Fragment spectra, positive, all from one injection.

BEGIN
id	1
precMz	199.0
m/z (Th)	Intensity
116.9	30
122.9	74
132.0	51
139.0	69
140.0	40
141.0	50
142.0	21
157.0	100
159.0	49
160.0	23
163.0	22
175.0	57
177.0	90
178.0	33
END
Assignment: Reads as inorganic or metal-containing ion. A better scan would help confirm this. tR 2.1 min.

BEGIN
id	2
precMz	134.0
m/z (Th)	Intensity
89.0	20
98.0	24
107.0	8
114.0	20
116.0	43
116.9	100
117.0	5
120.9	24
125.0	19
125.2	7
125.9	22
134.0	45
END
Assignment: Reads as inorganic or metal-containing ion. tR 2.6 min.

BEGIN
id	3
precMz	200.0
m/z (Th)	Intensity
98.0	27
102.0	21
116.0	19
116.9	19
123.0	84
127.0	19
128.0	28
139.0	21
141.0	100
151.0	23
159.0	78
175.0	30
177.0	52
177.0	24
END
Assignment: Reads as inorganic or metal-containing ion. A better scan would help confirm this. tR 3.3 min.

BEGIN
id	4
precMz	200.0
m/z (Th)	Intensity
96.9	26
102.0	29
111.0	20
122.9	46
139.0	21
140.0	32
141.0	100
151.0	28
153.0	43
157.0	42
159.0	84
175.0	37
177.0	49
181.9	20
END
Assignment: Reads as inorganic or metal-containing ion. A better scan would help confirm this. tR 2.2 min.

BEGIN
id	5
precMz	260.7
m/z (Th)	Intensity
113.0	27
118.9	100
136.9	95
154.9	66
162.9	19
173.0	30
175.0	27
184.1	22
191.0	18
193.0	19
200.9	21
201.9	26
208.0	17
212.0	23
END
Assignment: Reads as inorganic or metal-containing ion. A better scan would help confirm this. tR 6.4 min.

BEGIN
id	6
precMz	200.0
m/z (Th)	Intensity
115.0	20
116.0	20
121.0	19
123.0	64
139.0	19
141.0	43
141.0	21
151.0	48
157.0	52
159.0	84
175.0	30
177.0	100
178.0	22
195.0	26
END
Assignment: Reads as inorganic or metal-containing ion. tR 2.8 min.

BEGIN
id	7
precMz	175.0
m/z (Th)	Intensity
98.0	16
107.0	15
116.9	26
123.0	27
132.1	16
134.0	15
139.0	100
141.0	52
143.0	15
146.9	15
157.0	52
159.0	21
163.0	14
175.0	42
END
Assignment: Reads as inorganic or metal-containing ion. A better scan would help confirm this. tR 1.2 min.

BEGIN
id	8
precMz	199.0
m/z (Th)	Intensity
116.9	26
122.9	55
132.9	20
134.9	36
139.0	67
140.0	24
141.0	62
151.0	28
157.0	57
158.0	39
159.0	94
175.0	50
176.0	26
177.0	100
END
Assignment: Reads as inorganic or metal-containing ion. A better scan would help confirm this. tR 1.6 min.

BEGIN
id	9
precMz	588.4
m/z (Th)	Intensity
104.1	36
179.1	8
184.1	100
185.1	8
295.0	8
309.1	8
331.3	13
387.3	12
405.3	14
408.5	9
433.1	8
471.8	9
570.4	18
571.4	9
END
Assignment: Tentatively the lipid PC 22:3 (C30H54NO8P, [M+H]+). A better scan would help confirm this. tR 5.6 min.

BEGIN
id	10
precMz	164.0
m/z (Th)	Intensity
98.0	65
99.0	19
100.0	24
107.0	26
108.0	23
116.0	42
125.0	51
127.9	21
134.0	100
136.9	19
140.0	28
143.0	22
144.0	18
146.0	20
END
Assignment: Reads as inorganic or metal-containing ion. A better scan would help confirm this. tR 1.0 min.

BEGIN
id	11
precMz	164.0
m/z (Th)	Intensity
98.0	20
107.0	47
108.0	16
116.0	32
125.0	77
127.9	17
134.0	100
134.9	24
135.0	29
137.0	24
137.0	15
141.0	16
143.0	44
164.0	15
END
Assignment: Reads as inorganic or metal-containing ion. A better scan would help confirm this. tR 1.6 min.

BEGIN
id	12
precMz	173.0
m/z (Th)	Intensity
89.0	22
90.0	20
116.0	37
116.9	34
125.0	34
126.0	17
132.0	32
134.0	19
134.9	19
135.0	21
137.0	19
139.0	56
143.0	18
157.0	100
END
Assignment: Reads as inorganic or metal-containing ion. A better scan would help confirm this. tR 2.4 min.

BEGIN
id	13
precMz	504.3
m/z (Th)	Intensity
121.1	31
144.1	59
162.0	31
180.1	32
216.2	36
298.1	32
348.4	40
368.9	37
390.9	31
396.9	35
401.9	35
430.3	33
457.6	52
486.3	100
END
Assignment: Tentative composition C26H43KNO6+. This ion alone may not settle the call. tR 4.7 min.

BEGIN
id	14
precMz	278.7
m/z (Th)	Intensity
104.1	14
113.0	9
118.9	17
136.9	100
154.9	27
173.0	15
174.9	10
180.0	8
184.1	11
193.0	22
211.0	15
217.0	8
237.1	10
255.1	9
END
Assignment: Reads as inorganic or metal-containing ion. tR 6.4 min.

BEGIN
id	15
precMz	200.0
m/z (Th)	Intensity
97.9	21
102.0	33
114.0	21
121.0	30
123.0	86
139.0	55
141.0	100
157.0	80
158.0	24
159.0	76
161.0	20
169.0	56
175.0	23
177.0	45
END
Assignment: Reads as inorganic or metal-containing ion. A better scan would help confirm this. tR 4.9 min.

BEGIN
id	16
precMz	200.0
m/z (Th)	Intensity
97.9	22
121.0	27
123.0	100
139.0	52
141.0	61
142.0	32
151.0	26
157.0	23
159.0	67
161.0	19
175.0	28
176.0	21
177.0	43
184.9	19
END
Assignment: Reads as inorganic or metal-containing ion. A better scan would help confirm this. tR 4.4 min.

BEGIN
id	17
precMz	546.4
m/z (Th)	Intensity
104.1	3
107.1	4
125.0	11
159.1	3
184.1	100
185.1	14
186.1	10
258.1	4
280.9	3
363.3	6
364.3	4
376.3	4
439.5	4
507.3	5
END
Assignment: Ion C28H53NO7P+, likely [M+H]+ of C28H52NO7P; structure open. Likely class: Glycerophospholipids. A better scan would help confirm this. tR 6.2 min.

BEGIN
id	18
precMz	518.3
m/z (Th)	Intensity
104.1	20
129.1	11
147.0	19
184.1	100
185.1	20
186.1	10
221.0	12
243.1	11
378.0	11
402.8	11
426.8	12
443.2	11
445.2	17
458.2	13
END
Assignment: Tentatively the lipid LPC 18:3 (C26H48NO7P, [M+H]+). A better scan would help confirm this. tR 5.9 min.

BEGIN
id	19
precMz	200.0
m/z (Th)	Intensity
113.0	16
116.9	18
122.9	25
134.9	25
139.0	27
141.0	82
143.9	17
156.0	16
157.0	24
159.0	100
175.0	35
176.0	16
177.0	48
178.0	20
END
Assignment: Reads as inorganic or metal-containing ion. A better scan would help confirm this. tR 3.8 min.

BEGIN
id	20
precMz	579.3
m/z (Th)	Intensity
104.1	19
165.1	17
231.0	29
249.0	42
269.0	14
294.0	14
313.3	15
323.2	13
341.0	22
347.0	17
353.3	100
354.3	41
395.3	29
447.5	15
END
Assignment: Tentatively the lipid SQMG 16:0 (C25H48O11S, [M+Na]+). This ion alone may not settle the call. tR 6.3 min.

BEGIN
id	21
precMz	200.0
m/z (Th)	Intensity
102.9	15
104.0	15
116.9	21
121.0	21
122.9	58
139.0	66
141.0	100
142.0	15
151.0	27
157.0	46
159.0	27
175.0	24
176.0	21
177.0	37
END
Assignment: Reads as inorganic or metal-containing ion. A better scan would help confirm this. tR 1.1 min.

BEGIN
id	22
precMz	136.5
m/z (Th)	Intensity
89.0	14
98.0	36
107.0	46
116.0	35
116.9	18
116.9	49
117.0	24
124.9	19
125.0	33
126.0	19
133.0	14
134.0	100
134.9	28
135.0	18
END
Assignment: Reads as inorganic or metal-containing ion. tR 2.1 min.

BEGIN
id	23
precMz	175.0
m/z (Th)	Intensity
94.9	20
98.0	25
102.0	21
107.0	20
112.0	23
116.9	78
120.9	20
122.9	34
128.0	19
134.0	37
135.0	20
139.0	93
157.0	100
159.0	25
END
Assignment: Reads as inorganic or metal-containing ion. A better scan would help confirm this. tR 2.4 min.

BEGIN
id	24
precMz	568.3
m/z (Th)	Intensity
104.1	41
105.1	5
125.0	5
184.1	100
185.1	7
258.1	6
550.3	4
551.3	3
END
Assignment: Likely the lipid LPC 22:6 (C30H50NO7P, [M+H]+). tR 6.1 min.

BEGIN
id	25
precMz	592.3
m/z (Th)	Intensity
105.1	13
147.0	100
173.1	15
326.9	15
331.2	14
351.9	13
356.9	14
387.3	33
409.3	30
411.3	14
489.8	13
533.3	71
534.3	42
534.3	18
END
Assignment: Tentatively the lipid LPC 22:5 (C30H52NO7P, [M+Na]+). A better scan would help confirm this. tR 6.2 min.

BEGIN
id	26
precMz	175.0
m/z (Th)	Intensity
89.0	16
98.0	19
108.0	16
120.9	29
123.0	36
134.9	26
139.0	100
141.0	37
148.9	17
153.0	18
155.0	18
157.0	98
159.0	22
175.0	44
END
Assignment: Reads as inorganic or metal-containing ion. A better scan would help confirm this. tR 1.8 min.

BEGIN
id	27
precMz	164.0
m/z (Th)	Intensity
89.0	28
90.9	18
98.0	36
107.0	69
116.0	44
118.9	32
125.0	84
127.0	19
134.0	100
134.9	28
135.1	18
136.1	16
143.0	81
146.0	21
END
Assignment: Reads as inorganic or metal-containing ion. A better scan would help confirm this. tR 2.2 min.

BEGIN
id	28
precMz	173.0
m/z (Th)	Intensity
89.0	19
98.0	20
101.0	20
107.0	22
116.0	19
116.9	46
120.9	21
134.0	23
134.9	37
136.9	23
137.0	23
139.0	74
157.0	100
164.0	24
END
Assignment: Reads as inorganic or metal-containing ion. A better scan would help confirm this. tR 1.7 min.

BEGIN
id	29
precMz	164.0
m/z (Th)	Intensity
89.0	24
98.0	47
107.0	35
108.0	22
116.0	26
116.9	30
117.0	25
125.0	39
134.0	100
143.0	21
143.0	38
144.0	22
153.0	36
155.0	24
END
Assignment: Reads as inorganic or metal-containing ion. A better scan would help confirm this. tR 3.3 min.

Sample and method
Species: Acropora yongei
MS platform: maXis
Study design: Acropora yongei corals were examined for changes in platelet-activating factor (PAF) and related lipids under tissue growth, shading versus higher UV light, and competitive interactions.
This injection: method: C18 UPLC, positive ESI, maXis Q-TOF; extract: 70% methanol; material: coral tissue extract
Dataset: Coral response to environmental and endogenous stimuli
Keywords: coral, bleaching, growth, ontogeny
